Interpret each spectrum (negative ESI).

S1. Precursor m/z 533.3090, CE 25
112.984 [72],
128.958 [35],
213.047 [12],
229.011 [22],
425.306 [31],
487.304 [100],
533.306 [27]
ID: Ion formula C30H45O8-; adduct and structure open. Retention time: 1.1 min.

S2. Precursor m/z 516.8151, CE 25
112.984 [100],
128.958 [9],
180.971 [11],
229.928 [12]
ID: Reads as inorganic or metal-containing ion. Retention time: 1.1 min.

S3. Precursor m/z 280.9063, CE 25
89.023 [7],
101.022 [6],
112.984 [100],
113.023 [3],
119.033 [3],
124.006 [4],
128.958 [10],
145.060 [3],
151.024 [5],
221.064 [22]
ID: Reads as inorganic or metal-containing ion. A better scan would help confirm this. Retention time: 1.1 min.

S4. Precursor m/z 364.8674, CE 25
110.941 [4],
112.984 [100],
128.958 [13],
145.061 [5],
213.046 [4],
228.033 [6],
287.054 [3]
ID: Reads as inorganic or metal-containing ion. Retention time: 1.1 min.

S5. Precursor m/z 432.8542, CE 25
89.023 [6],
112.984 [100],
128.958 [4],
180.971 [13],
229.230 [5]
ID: Reads as inorganic or metal-containing ion. Retention time: 1.1 min.

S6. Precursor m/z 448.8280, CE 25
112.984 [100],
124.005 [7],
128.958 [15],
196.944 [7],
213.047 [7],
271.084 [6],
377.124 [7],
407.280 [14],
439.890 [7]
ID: Reads as inorganic or metal-containing ion. Retention time: 1.1 min.

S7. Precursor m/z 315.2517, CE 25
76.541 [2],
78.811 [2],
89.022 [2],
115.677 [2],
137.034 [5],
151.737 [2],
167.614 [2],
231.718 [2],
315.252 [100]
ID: Tentative composition C18H35O4-. A better scan would help confirm this. Retention time: 1.1 min.

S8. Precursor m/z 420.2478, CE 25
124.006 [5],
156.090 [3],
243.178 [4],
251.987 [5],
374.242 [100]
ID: Tentative composition C22H34N3O5-. Retention time: 1.2 min.
Assigned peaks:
  374.242 = C21H32N3O3- (CH2O2 lost)

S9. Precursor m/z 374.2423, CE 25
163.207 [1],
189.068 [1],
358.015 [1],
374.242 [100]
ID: Tentative composition C21H32N3O3-. Another ion of the same compound would help confirm this. Retention time: 1.2 min.

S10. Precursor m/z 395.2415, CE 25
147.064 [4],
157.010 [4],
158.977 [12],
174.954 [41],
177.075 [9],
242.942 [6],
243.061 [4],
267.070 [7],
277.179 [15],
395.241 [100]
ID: Ion formula C22H35O6-; adduct and structure open. Retention time: 1.2 min.

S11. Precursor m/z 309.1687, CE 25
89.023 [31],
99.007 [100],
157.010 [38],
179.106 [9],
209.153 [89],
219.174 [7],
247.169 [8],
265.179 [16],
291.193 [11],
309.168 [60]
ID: Tentative composition C17H25O5-. The call may need more than this one scan. Retention time: 1.2 min.
Assigned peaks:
  309.168 = C17H25O5- (precursor)
  265.179 = C16H25O3- (CO2 lost)
  247.169 = C16H23O2- (CH2O3 lost)
  219.174 = C15H23O- (C2H2O4 lost)
  209.153 = C13H21O2- (C4H4O3 lost)
  179.106 = C11H15O2- (C6H10O3 lost)
  99.007 = C4H3O3-

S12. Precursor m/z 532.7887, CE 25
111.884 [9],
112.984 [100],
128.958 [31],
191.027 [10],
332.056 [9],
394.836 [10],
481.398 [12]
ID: Reads as inorganic or metal-containing ion. Retention time: 1.2 min.

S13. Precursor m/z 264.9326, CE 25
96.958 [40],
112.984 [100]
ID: Probably not a sample metabolite as such: salt cluster ion, C4H4O8Na2K-. A better scan would help confirm this. The spectrum may be mixed. Retention time: 1.2 min.

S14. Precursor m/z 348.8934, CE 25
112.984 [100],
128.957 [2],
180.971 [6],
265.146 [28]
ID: Probably not a sample metabolite as such: salt cluster ion, C5H3O8F3NaK2-. A better scan would help confirm this. Retention time: 1.2 min.

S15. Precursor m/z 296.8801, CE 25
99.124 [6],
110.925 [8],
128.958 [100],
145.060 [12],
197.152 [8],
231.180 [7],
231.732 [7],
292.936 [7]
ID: Reads as inorganic or metal-containing ion. The spectrum may be mixed. Retention time: 1.2 min.

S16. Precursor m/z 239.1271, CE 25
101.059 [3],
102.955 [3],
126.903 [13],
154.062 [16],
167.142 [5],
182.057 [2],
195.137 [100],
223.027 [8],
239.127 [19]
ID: Ion C13H19O4-, likely [M-H]- of C13H20O4; structure open. A better scan would help confirm this. Retention time: 1.2 min.
Assigned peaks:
  239.127 = C13H19O4- (precursor)
  195.137 = C12H19O2- (CO2 lost)
  167.142 = C11H19O- (C2O3 lost)
  154.062 = C8H10O3-•
Possible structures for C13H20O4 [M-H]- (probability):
  CC(C)CC(=O)C1=C(O)C(CC(C)C)OC1=O 0.06
  CC(C)(C)C(=O)C1(O)OC(=O)C=C1C(C)(C)C (in silico) 0.06
  something else 0.88

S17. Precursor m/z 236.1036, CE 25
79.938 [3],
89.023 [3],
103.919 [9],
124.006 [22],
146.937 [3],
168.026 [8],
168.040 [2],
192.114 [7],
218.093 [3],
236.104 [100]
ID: Neutral losses: H2O to 218.093, CO2 to 192.114. Retention time: 1.3 min.

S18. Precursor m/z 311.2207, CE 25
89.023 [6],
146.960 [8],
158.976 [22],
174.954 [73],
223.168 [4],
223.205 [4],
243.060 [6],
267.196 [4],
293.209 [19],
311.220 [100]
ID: Ion formula C18H31O4-; adduct and structure open. A better scan would help confirm this. Retention time: 1.3 min.

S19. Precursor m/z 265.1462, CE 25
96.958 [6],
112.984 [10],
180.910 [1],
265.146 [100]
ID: Reads as inorganic or metal-containing ion. Retention time: 1.3 min.

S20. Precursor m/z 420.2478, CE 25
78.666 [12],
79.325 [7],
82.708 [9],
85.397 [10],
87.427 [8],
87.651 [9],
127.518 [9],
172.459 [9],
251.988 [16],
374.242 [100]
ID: Tentative composition C22H34N3O5-. Retention time: 1.3 min.
Assigned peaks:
  374.242 = C21H32N3O3- (CH2O2 lost)

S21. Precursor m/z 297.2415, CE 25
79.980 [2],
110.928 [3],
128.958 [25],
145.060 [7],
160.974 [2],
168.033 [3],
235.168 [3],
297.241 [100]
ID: Ion formula C18H33O3-; adduct and structure open. A better scan would help confirm this. The spectrum may be mixed. Retention time: 1.3 min.

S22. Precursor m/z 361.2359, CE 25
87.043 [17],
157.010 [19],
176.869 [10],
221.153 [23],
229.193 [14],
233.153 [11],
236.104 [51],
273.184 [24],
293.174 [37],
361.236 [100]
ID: Ion C22H33O4-, likely [M-H]- of C22H34O4; structure open. Retention time: 1.3 min.
Assigned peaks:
  361.236 = C22H33O4- (precursor)
  293.174 = C17H25O4- (C5H8 lost)
  273.184 = C18H25O2- (C4H8O2 lost)
  236.104 = C13H16O4-•
  233.153 = C15H21O2- (C7H12O2 lost)
  221.153 = C14H21O2- (C8H12O2 lost)

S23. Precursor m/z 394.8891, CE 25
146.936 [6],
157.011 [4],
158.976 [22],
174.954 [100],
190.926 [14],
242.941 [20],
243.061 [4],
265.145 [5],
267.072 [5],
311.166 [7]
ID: Reads as inorganic or metal-containing ion. Retention time: 1.3 min.

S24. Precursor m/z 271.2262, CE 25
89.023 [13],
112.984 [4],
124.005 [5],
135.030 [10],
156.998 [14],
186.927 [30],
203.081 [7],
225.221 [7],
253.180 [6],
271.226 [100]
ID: Tentative composition C16H31O3-. A better scan would help confirm this. The spectrum may be mixed. Retention time: 1.3 min.

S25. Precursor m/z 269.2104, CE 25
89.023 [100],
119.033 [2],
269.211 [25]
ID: Tentative composition C16H29O3-. A better scan would help confirm this. Much of the strong signal is not assigned to this ion. The spectrum may be mixed. Retention time: 1.3 min.

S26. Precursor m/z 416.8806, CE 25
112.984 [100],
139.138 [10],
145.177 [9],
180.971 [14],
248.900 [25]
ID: Reads as inorganic or metal-containing ion. Retention time: 1.3 min.

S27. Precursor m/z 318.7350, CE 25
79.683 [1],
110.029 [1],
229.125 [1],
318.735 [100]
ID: Reads as inorganic or metal-containing ion. A better scan would help confirm this. Retention time: 1.4 min.

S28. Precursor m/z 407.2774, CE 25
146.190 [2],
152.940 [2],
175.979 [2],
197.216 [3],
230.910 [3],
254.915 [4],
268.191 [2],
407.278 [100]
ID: Tentative composition C24H39O5-. Another ion of the same compound would help confirm this. Retention time: 1.4 min.

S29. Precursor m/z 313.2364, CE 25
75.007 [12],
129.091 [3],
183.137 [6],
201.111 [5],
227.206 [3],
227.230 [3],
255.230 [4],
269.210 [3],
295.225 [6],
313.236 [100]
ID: Ion formula C18H33O4-; adduct and structure open. Retention time: 1.4 min.
Assigned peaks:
  313.236 = C18H33O4- (precursor)
  295.225 = C18H31O3- (H2O lost)
  269.210 = C16H29O3- (C2H4O lost)
  255.230 = C16H31O2- (C2H2O2 lost)
  201.111 = C10H17O4- (C8H16 lost)
  183.137 = C11H19O2- (C7H14O2 lost)
  129.091 = C7H13O2- (C11H20O2 lost)

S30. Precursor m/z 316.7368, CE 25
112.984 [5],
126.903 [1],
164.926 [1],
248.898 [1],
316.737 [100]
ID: Reads as inorganic or metal-containing ion. Retention time: 1.4 min.

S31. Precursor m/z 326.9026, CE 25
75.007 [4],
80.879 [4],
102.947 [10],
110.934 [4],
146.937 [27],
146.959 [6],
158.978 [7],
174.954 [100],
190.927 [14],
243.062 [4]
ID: Reads as inorganic or metal-containing ion. Retention time: 1.4 min.

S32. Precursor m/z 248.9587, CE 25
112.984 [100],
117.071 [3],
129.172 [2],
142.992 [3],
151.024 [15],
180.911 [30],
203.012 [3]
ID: Reads as inorganic or metal-containing ion. The spectrum may be mixed. Retention time: 1.4 min.

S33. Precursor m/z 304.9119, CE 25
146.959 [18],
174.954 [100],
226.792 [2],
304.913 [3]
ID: Reads as inorganic or metal-containing ion. A better scan would help confirm this. Retention time: 1.4 min.

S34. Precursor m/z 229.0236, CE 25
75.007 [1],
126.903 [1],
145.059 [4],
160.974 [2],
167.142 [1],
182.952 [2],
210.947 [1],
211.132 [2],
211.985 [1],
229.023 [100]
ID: Reads as inorganic or metal-containing ion. Retention time: 1.4 min.

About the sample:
MS platform: Thermo Q Exactive Plus Orbitrap
Preparation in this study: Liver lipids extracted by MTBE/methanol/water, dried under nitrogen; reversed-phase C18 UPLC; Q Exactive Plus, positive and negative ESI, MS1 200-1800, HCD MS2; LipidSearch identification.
Run type: pooled QC
Method: negative mode, reversed phase C18
Run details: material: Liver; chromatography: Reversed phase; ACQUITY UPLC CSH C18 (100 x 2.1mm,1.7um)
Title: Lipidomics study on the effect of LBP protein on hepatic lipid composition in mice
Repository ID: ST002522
